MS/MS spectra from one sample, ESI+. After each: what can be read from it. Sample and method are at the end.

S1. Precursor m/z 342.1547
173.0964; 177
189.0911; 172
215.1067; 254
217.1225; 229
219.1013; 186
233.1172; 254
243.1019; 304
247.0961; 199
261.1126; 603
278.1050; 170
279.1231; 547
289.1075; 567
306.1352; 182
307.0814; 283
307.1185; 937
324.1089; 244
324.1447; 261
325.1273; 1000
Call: Composition C16H24NO7+; not identified further. Estimated probability 1.00. Retention 3.6 min.
Peak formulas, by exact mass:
  189.0911 C12H13O2+
  215.1067 C14H15O2+
  217.1225 C14H17O2+
  219.1013 C13H15O3+
  233.1172 C14H17O3+
  243.1019 C15H15O3+ (loss of CH9NO4)
  261.1126 C15H17O4+ (loss of CH7NO3)
  279.1231 C15H19O5+ (loss of CH5NO2)
  289.1075 C16H17O5+ (loss of 2 H2O + NH3)
  306.1352 C16H20NO5+ (loss of 2 H2O)
  307.1185 C16H19O6+ (loss of H2O + NH3)
  324.1447 C16H22NO6+ (loss of H2O)

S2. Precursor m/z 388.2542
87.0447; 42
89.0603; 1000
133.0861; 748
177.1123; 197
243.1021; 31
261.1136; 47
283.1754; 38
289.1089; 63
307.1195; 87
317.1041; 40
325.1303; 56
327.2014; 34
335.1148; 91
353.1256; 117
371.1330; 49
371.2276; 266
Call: Likely Octaethylene glycol, OCCOCCOCCOCCOCCOCCOCCOCCO (C16H34O9, [M+NH4]+). Likely class: Organooxygen compounds. Estimated probability 0.88. Retention 3.6 min.
Peak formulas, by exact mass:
  87.0447 C4H7O2+
  89.0603 C4H9O2+ (*CCOCCO)
  133.0861 C6H13O3+ (*CCOCCOCCO)
  177.1123 C8H17O4+ (*CCOCCOCCOCCO)
  371.2276 C16H35O9+ (loss of NH3)
Ranked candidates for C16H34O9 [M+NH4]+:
  Octaethylene glycol, OCCOCCOCCOCCOCCOCCOCCOCCO: 0.88
  something else: 0.12

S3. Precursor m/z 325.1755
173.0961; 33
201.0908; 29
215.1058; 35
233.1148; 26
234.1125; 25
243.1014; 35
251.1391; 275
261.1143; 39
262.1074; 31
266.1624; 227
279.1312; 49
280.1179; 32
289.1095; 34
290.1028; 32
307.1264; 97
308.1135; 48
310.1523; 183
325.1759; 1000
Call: Tentative composition C16H25N2O5+. Estimated probability 0.69. Retention 3.6 min.
Peak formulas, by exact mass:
  201.0908 C13H13O2+
  233.1148 C9H17N2O5+ (loss of C7H8)
  234.1125 C13H16NO3+ (loss of C3H9NO2)
  243.1014 C15H15O3+ (loss of CH10N2O2)
  251.1391 C13H19N2O3+ (loss of C3H6O2)
  262.1074 C14H16NO4+ (loss of C2H9NO)
  266.1624 C14H22N2O3+•
  280.1179 C14H18NO5+ (loss of C2H7N)
  310.1523 C15H22N2O5+•
  325.1759 precursor

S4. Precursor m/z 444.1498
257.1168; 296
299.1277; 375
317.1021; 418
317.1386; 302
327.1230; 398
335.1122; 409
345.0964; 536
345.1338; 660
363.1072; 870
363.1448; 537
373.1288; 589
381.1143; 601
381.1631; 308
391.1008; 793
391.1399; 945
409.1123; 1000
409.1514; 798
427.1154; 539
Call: Ion C19H26NO11+, likely [M+NH4]+ of C19H22O11; structure open. Retention 3.4 min.

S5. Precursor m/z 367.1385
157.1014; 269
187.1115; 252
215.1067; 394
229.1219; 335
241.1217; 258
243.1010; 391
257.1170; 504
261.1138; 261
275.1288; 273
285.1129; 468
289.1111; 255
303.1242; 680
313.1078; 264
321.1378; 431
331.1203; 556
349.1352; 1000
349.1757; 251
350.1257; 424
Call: Precursor loses 3 H2O to 313.1078, CH2O2 + H2O to 303.1242. No formula scored well. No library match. Retention 3.7 min.

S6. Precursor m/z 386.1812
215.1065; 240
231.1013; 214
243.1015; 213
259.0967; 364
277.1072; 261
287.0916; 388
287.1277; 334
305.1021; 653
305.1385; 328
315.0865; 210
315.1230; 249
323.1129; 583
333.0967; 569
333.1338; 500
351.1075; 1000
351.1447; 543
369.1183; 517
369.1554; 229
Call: Ion C18H28NO8+, likely [M+NH4]+ of C18H24O8; structure open. Estimated probability 0.99. Retention 3.3 min.
Peak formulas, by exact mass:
  243.1015 C15H15O3+
  259.0967 C15H15O4+
  277.1072 C15H17O5+
  287.0916 C16H15O5+ (loss of C2H13NO3)
  287.1277 C17H19O4+ (loss of CH9NO4)
  305.1021 C16H17O6+ (loss of C2H11NO2)
  305.1385 C17H21O5+ (loss of CH7NO3)
  315.1230 C18H19O5+ (loss of H9NO3)
  323.1129 C16H19O7+ (loss of C2H9NO)
  333.1338 C18H21O6+ (loss of 2 H2O + NH3)
  351.1447 C18H23O7+ (loss of H2O + NH3)
  369.1554 C18H25O8+ (loss of NH3)

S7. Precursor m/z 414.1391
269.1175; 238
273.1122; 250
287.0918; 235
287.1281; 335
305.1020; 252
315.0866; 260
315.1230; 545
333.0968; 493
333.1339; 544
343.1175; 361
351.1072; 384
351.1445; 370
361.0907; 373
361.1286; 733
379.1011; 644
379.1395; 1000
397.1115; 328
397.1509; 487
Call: Ion C18H24NO10+, likely [M+NH4]+ of C18H20O10; structure open. Retention 3.5 min.

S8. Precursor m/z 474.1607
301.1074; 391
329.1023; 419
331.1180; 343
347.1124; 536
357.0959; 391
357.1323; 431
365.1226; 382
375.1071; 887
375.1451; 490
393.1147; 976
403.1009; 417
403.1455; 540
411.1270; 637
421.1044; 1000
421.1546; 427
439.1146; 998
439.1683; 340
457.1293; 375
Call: Ion C20H28NO12+, likely [M+NH4]+ of C20H24O12; structure open. Retention 3.5 min.

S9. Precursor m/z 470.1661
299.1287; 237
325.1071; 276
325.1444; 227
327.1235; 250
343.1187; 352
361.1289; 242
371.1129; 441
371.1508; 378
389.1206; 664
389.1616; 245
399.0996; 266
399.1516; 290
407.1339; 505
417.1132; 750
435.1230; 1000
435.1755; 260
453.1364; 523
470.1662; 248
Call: Tentative composition C21H28NO11+. Retention 3.5 min.

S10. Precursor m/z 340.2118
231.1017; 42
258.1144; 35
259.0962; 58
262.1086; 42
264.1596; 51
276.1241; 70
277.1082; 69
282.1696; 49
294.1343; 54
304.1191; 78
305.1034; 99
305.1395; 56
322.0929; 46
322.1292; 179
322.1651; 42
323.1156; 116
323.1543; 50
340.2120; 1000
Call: Composition C18H30NO5+; not identified further. This scan alone may not settle the call. Retention 3.4 min.

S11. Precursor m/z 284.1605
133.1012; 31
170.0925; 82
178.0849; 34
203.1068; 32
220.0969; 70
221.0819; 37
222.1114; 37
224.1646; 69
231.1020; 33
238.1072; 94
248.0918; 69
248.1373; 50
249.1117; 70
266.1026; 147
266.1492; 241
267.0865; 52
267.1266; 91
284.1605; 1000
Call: Tentative composition C13H22N3O4+. This scan alone may not settle the call. Retention 3.6 min.

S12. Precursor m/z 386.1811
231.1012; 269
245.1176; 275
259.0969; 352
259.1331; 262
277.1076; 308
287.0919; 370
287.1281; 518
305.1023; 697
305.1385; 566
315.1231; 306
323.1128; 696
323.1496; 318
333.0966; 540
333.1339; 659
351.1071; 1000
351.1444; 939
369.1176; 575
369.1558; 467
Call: Ion C18H28NO8+, likely [M+NH4]+ of C18H24O8; structure open. Estimated probability 0.99. Retention 3.8 min.
Peak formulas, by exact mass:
  245.1176 C15H17O3+
  259.0969 C15H15O4+
  259.1331 C16H19O3+
  277.1076 C15H17O5+
  287.0919 C16H15O5+ (loss of C2H13NO3)
  287.1281 C17H19O4+ (loss of CH9NO4)
  305.1023 C16H17O6+ (loss of C2H11NO2)
  305.1385 C17H21O5+ (loss of CH7NO3)
  315.1231 C18H19O5+ (loss of H9NO3)
  323.1128 C16H19O7+ (loss of C2H9NO)
  323.1496 C17H23O6+ (loss of CH5NO2)
  333.1339 C18H21O6+ (loss of 2 H2O + NH3)
  351.1444 C18H23O7+ (loss of H2O + NH3)
  369.1558 C18H25O8+ (loss of NH3)

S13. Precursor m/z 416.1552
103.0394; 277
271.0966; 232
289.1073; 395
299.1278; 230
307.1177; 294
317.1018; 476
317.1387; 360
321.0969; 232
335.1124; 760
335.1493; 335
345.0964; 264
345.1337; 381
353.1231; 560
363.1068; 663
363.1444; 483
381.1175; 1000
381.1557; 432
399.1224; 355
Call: Ion C18H26NO10+, likely [M+NH4]+ of C18H22O10; structure open. Estimated probability 0.99. Retention 3.8 min.
Peak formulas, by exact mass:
  103.0394 C4H7O3+
  271.0966 C16H15O4+
  289.1073 C16H17O5+
  307.1177 C16H19O6+
  317.1018 C17H17O6+ (loss of CH9NO4)
  321.0969 C16H17O7+ (loss of C2H9NO3)
  335.1124 C17H19O7+ (loss of CH7NO3)
  353.1231 C17H21O8+ (loss of CH5NO2)

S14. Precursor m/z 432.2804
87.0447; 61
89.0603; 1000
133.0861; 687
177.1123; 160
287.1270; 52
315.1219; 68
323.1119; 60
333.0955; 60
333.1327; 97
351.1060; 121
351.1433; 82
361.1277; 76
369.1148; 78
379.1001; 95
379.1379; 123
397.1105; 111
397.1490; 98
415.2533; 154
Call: Likely Nonaethylene glycol, OCCOCCOCCOCCOCCOCCOCCOCCOCCO or a close isomer (C18H38O10, [M+NH4]+). Likely class: Organooxygen compounds. Estimated probability 0.84. Retention 3.8 min.
Peak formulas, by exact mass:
  87.0447 C4H7O2+
  89.0603 C4H9O2+
  133.0861 C6H13O3+
  177.1123 C8H17O4+
Ranked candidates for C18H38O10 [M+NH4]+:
  Nonaethylene glycol, OCCOCCOCCOCCOCCOCCOCCOCCOCCO: 0.47
  something else: 0.53

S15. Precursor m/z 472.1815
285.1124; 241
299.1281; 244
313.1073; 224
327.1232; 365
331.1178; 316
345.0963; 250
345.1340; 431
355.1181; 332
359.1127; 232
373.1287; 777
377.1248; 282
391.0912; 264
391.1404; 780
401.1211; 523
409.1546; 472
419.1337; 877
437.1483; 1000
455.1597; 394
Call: Ion C21H30NO11+, likely [M+NH4]+ of C21H26O11; structure open. Estimated probability 0.97. Retention 3.8 min.
Peak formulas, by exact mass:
  299.1281 C18H19O4+
  313.1073 C18H17O5+
  327.1232 C19H19O5+
  331.1178 C18H19O6+
  345.1340 C19H21O6+
  355.1181 C20H19O6+
  359.1127 C19H19O7+
  373.1287 C20H21O7+ (loss of CH9NO4)
  377.1248 C19H21O8+ (loss of C2H9NO3)
  391.1404 C20H23O8+ (loss of CH7NO3)
  419.1337 C21H23O9+ (loss of 2 H2O + NH3)

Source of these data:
Source given for the study: environmental samples
MS platform: Q Exactive
Preparation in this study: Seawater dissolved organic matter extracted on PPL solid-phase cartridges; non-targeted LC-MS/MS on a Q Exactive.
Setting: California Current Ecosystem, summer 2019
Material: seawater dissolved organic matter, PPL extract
Extract: PPL solid-phase extraction
Title: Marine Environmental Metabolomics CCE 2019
